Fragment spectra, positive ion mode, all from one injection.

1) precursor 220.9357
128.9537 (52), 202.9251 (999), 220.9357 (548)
Reads as inorganic or metal-containing ion. It comes off at 973 s. CE 40.

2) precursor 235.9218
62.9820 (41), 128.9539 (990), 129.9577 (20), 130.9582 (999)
Reads as inorganic or metal-containing ion. It comes off at 975 s. CE 40.

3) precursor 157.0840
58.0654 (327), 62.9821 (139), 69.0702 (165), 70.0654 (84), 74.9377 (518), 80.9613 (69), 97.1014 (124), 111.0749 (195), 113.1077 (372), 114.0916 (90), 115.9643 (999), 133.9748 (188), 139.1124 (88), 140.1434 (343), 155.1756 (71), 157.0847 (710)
Composition C6H14NaO3+; not identified further. This ion alone may not settle the call. Much of the strong signal is not assigned to this ion. It comes off at 976 s. CE 40.

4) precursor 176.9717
97.0051 (24), 98.9846 (309), 149.0240 (168), 158.9612 (999, CH5O5P2+ (loss of H2O)), 176.9718 (502, CH7O6P2+ (precursor))
[M+H]+ of CH6O6P2; a weak lead is Medronic acid, O=P(O)(O)CP(=O)(O)O or something close to it. It comes off at 976 s. CE 40.
Ranked candidates for CH6O6P2 [M+H]+: 0.48 Medronic acid, O=P(O)(O)CP(=O)(O)O | 0.52 other

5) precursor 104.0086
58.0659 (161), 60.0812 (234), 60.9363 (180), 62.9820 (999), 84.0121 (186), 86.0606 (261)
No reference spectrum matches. No formula scored well. The spectrum may be mixed. It comes off at 976 s. CE 40.

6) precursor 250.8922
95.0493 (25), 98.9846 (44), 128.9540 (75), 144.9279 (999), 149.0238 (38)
Reads as inorganic or metal-containing ion. It comes off at 976 s. CE 40.

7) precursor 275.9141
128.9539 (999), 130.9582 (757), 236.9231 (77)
Reads as inorganic or metal-containing ion. It comes off at 977 s. CE 40.

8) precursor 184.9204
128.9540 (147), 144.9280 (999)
Reads as inorganic or metal-containing ion. A better scan would help confirm this. It comes off at 977 s. CE 40.

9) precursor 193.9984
58.0657 (30), 71.0733 (67), 72.0811 (358), 98.9845 (177), 107.0495 (29), 123.0114 (146), 135.0445 (228), 158.9612 (515, CH5O5P2+ (loss of H2O + NH3)), 176.9718 (999, CH7O6P2+ (loss of NH3))
Likely formula CH6O6P2 ([M+NH4]+, ion CH10NO6P2+). It comes off at 978 s. CE 40.
Ranked candidates for CH6O6P2 [M+NH4]+: 0.46 Medronic acid, O=P(O)(O)CP(=O)(O)O | 0.54 other

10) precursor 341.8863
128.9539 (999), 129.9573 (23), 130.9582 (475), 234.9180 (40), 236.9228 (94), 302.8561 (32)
Reads as inorganic or metal-containing ion. It comes off at 978 s. CE 40.

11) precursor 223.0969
58.0656 (27), 93.0702 (44, C7H9+ (loss of C5H6O4)), 121.0650 (22), 128.9538 (103), 149.0239 (999, C8H5O3+ (loss of C4H10O)), 177.0556 (206, C10H9O3+ (loss of C2H6O)), 177.0715 (36), 204.9287 (42)
[M+H]+ of C12H14O4; a weak lead is Diethyl phthalate, CCOC(=O)c1ccccc1C(=O)OCC or something close to it. It comes off at 979 s. CE 40.
Ranked candidates for C12H14O4 [M+H]+: 0.35 Diethyl phthalate, CCOC(=O)c1ccccc1C(=O)OCC | 0.65 other

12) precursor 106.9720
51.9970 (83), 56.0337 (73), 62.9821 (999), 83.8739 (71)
Reads as inorganic or metal-containing ion. It comes off at 979 s. CE 40.

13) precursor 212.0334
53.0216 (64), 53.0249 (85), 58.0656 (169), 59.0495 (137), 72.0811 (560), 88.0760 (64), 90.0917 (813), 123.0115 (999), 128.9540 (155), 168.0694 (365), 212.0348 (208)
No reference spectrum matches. No formula scored well. Low-mass fragments fit 88.0760 C4H10NO+, 72.0811 C4H10N+, 59.0495 C3H7O+, 58.0656 C3H8N+. The spectrum may be mixed. It comes off at 980 s. CE 40.

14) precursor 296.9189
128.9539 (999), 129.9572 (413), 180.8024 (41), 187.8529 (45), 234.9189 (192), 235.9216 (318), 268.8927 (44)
Reads as inorganic or metal-containing ion. It comes off at 980 s. CE 40.

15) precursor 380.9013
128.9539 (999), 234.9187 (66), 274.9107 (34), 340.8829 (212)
Reads as inorganic or metal-containing ion. The spectrum may be mixed. It comes off at 980 s. CE 40.

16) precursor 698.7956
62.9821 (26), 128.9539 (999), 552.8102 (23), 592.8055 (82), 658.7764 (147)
Reads as inorganic or metal-containing ion. It comes off at 980 s. CE 40.

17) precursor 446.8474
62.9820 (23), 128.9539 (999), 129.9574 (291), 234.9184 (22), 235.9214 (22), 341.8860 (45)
Reads as inorganic or metal-containing ion. It comes off at 980 s. CE 40.

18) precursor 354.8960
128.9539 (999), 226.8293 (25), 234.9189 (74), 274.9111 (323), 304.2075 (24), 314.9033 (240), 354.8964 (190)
Reads as inorganic or metal-containing ion. It comes off at 980 s. CE 40.

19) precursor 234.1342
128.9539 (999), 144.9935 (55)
Composition C10H20NO5+; not identified further. A better scan would help confirm this. Much of the strong signal is not assigned to this ion. The spectrum may be mixed. It comes off at 980 s. CE 40.

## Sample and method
Mass spectrometer: Thermo Q Exactive HF-X Orbitrap
Preparation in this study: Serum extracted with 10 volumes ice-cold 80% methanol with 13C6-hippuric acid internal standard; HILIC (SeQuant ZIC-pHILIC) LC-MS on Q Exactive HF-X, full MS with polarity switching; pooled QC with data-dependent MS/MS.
Run details: method: positive ion data-dependent MS/MS; run type: pooled QC; chromatography: HILIC; SeQuant ZIC- pHILIC (150 x 2.1mm,5um); material: Blood (serum)
Dataset: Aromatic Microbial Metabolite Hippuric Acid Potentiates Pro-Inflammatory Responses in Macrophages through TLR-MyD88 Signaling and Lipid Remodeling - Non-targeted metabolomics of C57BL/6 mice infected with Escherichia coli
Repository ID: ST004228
